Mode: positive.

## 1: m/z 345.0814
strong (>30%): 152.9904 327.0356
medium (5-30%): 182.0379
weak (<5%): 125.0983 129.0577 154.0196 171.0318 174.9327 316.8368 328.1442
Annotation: Ion formula probably C14H17O10+. This scan alone may not settle the call. Some main peaks are unassigned, so the spectrum may be mixed. RT = 14.3 min CE 35.

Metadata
Listed for the study as a whole: Jatropha curcas, blank sample
Mass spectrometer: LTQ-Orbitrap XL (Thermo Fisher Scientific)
This injection: organism: Jatropha curcas; tissue: fruit; dev stage: stage 2; isolate: KDRI2022_SE15_JC0002
Project: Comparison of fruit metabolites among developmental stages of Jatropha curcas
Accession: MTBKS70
